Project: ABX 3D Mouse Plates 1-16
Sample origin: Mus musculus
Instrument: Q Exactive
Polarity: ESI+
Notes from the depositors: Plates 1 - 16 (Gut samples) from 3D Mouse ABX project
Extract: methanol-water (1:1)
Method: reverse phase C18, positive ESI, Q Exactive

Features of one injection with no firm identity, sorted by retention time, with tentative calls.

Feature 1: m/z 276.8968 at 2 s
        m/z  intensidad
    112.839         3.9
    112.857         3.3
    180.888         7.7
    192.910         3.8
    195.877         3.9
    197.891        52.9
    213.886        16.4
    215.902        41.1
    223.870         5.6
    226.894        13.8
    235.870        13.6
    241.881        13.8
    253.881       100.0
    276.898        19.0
Likely inorganic or metal-containing ion.

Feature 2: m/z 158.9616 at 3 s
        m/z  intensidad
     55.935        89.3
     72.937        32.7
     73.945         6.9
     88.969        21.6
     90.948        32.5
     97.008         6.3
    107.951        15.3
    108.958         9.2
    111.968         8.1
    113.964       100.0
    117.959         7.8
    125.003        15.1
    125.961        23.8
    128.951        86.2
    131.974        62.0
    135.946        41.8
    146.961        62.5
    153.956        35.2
Likely inorganic or metal-containing ion.

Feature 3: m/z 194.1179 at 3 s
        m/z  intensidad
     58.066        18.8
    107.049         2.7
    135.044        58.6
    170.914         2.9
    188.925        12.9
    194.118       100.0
Tentatively (4-carboxyphenyl)methyl-trimethylazanium, C[N+](C)(C)Cc1ccc(C(=O)O)cc1 or a related isomer (C11H16NO2, [M]+). Likely class: Benzene and substituted derivatives.
Peaks:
m/z 194.118 C11H16NO2+ (precursor)
m/z 135.044 C8H7O2+
m/z 107.049 C7H7O+
m/z 58.066 C3H8N+
Structure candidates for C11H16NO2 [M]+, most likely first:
(4-carboxyphenyl)methyl-trimethylazanium, C[N+](C)(C)Cc1ccc(C(=O)O)cc1: 0.39
(3-carboxyphenyl)methyl-trimethylazanium, C[N+](C)(C)Cc1cccc(C(=O)O)c1: 0.03
something else: 0.58

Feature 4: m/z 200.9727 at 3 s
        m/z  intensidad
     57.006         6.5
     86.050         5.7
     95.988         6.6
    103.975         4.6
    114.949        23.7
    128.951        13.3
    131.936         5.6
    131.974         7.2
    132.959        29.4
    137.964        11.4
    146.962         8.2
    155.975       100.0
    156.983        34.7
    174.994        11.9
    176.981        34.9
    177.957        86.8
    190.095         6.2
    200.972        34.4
Likely inorganic or metal-containing ion.

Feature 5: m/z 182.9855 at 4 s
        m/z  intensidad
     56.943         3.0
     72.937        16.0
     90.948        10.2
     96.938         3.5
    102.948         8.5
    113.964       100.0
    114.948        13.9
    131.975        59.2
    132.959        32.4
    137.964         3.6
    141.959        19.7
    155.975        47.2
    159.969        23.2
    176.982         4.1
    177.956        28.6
Likely inorganic or metal-containing ion.

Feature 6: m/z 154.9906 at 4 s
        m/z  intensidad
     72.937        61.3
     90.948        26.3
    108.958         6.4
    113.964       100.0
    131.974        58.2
Likely inorganic or metal-containing ion.

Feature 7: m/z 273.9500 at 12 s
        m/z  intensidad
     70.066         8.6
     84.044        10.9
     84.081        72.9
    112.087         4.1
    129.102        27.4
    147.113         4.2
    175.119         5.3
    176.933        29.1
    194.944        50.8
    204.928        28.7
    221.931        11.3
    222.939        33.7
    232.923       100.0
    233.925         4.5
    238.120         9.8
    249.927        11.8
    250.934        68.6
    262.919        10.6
By mass alone: 70.066 C4H8N+.

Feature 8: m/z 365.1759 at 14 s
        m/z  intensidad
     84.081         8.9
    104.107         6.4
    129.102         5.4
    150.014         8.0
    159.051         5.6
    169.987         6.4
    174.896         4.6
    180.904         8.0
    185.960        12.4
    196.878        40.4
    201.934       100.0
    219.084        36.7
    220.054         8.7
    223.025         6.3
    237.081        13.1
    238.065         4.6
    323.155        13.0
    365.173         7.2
By mass alone: 129.102 C6H13N2O+, 104.107 C5H14NO+, 84.081 C5H10N+.

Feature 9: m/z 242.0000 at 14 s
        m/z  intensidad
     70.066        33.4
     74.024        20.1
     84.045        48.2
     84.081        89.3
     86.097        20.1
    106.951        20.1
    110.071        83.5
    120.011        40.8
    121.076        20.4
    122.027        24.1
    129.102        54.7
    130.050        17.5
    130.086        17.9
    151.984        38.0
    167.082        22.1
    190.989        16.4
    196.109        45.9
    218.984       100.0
Likely inorganic or metal-containing ion. This scan alone may not settle the call.

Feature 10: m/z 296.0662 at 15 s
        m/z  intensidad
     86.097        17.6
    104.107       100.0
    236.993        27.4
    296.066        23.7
Likely Glycero-3-phosphocholine, C[N+](C)(C)CCOP(=O)([O-])OCC(O)CO (C8H20NO6P, [M+K]+). Likely class: Glycerophospholipids.
Peaks:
m/z 296.066 C8H20KNO6P+ (precursor)
m/z 236.993 C5H11KO6P+
m/z 104.107 C5H14NO+ choline
m/z 86.097 C5H12N+
Structure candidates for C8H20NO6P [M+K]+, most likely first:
Glycero-3-phosphocholine, C[N+](C)(C)CCOP(=O)([O-])OCC(O)CO: 0.87
something else: 0.13

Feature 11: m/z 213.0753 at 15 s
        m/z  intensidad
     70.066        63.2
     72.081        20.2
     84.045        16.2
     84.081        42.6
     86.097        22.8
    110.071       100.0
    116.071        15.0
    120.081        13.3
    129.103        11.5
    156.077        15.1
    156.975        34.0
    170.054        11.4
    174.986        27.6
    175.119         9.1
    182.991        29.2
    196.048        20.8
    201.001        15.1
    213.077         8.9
Likely formula C6H14N4O2 ([M+K]+, ion C6H14KN4O2+). Likely class: Carboxylic acids and derivatives.
Peaks:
m/z 213.077 C6H14KN4O2+ (precursor)
m/z 196.048 C6H11KN3O2+
m/z 156.077 C6H10N3O2+
m/z 129.103 C6H13N2O+
m/z 116.071 C5H10NO2+
m/z 110.071 C5H8N3+
m/z 86.097 C5H12N+
m/z 84.081 C5H10N+
m/z 84.045 C4H6NO+
m/z 72.081 C4H10N+
m/z 70.066 C4H8N+
Structure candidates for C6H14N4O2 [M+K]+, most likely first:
Arginine, NC(N)=NCCCC(N)C(=O)O: 0.43
something else: 0.57

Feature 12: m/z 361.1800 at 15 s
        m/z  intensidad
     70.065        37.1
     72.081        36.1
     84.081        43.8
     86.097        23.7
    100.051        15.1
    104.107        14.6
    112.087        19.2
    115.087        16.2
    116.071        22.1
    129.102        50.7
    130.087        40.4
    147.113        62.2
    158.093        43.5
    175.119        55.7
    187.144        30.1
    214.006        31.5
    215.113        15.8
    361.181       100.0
By mass alone: 158.093 C6H12N3O2+, 147.113 C6H15N2O2+, 130.087 C6H12NO2+, 129.102 C6H13N2O+, 116.071 C5H10NO2+, 115.087 C5H11N2O+, 112.087 C5H10N3+, 104.107 C5H14NO+, 100.051 C3H6N3O+, 86.097 C5H12N+, 84.081 C5H10N+, 72.081 C4H10N+, 70.065 C4H8N+. Often a marker: 104.107 (choline), 86.097 (leucine or isoleucine immonium), 84.081 (lysine or pipecolate immonium); isomers are possible.

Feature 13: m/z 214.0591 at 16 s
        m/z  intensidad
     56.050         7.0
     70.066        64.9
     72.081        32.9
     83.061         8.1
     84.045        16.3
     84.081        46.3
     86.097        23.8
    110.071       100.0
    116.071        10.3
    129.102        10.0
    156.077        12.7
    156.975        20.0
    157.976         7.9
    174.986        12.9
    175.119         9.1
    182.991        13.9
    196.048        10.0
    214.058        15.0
Tentatively Citrulline, NC(=O)NCCCC(N)C(=O)O (C6H13N3O3, [M+K]+).
Peaks:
m/z 214.058 C6H13KN3O3+ (precursor)
m/z 196.048 C6H11KN3O2+
m/z 156.077 C6H10N3O2+
m/z 129.102 C6H13N2O+
m/z 116.071 C5H10NO2+
m/z 110.071 C5H8N3+
m/z 86.097 C5H12N+
m/z 84.081 C5H10N+
m/z 84.045 C4H6NO+
m/z 83.061 C4H7N2+
m/z 72.081 C4H10N+
m/z 70.066 C4H8N+
m/z 56.050 C3H6N+
Structure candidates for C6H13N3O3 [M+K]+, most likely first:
Citrulline, NC(=O)NCCCC(N)C(=O)O: 0.64
something else: 0.36

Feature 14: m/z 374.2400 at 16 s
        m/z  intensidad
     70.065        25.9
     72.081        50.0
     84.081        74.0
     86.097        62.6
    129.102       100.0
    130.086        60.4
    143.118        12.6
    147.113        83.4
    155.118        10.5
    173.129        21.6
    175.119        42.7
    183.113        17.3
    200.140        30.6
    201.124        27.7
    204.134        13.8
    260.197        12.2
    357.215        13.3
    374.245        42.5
Tentatively asparagylleucyllysine, CC(C)CC(NC(=O)C(N)CC(N)=O)C(=O)NC(CCCCN)C(=O)O or a related isomer (C16H31N5O5, [M+H]+). Likely class: Polypeptides.
Peaks:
m/z 374.245 C16H32N5O5+ (precursor)
m/z 260.197 C12H26N3O3+
m/z 204.134 C8H18N3O3+
m/z 201.124 C9H17N2O3+
m/z 200.140 C9H18N3O2+
m/z 183.113 C9H15N2O2+
m/z 175.119 C6H15N4O2+
m/z 173.129 C8H17N2O2+
m/z 155.118 C8H15N2O+
m/z 147.113 C6H15N2O2+
m/z 143.118 C7H15N2O+
m/z 130.086 C6H12NO2+
m/z 129.102 C6H13N2O+
m/z 86.097 C5H12N+
m/z 84.081 C5H10N+
m/z 72.081 C4H10N+
m/z 70.065 C4H8N+
Structure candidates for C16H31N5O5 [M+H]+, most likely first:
asparagylleucyllysine, CC(C)CC(NC(=O)C(N)CC(N)=O)C(=O)NC(CCCCN)C(=O)O: 0.21
asparagylisoleucyllysine, CCC(C)C(NC(=O)C(N)CC(N)=O)C(=O)NC(CCCCN)C(=O)O: 0.07
something else: 0.72

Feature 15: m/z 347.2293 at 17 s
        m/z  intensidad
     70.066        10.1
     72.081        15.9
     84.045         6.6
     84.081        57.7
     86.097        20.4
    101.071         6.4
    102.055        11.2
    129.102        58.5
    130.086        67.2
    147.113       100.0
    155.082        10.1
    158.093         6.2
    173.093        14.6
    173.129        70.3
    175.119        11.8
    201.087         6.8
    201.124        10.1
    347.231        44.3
Tentatively serylisoleucyllysine, CCC(C)C(NC(=O)C(N)CO)C(=O)NC(CCCCN)C(=O)O or a related isomer (C15H30N4O5, [M+H]+). Likely class: Polypeptides.
Peaks:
m/z 347.231 C15H31N4O5+ (precursor)
m/z 201.124 C9H17N2O3+
m/z 201.087 C8H13N2O4+
m/z 175.119 C6H15N4O2+
m/z 173.129 C8H17N2O2+
m/z 173.093 C7H13N2O3+
m/z 158.093 C6H12N3O2+
m/z 155.082 C7H11N2O2+
m/z 147.113 C6H15N2O2+
m/z 130.086 C6H12NO2+
m/z 129.102 C6H13N2O+
m/z 102.055 C4H8NO2+
m/z 101.071 C4H9N2O+
m/z 86.097 C5H12N+
m/z 84.081 C5H10N+
m/z 84.045 C4H6NO+
m/z 72.081 C4H10N+
m/z 70.066 C4H8N+
Structure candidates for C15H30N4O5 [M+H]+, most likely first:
isoleucylseryllysine, CCC(C)C(N)C(=O)NC(CO)C(=O)NC(CCCCN)C(=O)O: 0.13
Leu-Ser-Lys, CC(C)CC(N)C(=O)NC(CO)C(=O)NC(CCCCN)C(=O)O: 0.09
serylisoleucyllysine, CCC(C)C(NC(=O)C(N)CO)C(=O)NC(CCCCN)C(=O)O: 0.06
serylleucyllysine, CC(C)CC(NC(=O)C(N)CO)C(=O)NC(CCCCN)C(=O)O: 0.05
something else: 0.67
